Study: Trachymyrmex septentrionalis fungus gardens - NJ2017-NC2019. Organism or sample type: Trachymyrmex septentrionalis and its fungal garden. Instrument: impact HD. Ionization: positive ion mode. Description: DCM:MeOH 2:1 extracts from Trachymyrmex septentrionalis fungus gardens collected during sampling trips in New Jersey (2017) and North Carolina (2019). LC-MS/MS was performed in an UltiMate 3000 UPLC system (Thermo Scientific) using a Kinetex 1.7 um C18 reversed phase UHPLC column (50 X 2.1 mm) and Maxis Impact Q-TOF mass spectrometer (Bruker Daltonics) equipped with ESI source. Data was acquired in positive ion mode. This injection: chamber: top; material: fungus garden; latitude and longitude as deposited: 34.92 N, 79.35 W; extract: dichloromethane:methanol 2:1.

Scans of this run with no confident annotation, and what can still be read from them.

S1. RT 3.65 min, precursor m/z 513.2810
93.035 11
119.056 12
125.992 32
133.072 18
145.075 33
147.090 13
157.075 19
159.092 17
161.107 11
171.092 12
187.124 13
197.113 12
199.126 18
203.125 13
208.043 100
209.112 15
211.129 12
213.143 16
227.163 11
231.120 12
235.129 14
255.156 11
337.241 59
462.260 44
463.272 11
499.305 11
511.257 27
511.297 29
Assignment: Fragments with one fitting formula: 161.107 C10H13N2+, 159.092 C10H11N2+.

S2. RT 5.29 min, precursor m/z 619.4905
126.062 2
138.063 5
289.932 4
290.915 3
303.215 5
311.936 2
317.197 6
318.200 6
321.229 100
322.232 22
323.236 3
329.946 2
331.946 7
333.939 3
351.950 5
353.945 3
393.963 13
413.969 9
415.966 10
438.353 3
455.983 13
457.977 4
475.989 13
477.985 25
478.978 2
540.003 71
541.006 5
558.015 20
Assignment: Best ion formula, uncertain: C36H68NaO6+. This spectrum alone may not be enough to confirm it. Much of the strong signal is not assigned to this ion.

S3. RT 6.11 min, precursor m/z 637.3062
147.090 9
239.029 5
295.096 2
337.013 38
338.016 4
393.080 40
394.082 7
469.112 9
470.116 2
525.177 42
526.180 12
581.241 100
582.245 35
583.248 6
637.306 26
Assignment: Neutral losses: C4H8 to 581.241.

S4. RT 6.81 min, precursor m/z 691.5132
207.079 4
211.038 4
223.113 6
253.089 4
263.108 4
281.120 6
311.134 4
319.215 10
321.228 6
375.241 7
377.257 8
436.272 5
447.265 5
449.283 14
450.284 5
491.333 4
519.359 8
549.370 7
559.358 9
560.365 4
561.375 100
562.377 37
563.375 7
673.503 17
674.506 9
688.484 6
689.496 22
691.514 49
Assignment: No annotation.

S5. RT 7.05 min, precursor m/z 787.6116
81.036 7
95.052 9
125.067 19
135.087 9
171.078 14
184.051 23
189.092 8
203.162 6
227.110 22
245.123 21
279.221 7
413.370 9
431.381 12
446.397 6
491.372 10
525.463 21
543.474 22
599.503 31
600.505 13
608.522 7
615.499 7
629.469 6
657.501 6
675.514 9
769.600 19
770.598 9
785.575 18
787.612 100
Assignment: Neutral losses: H2O to 769.600.
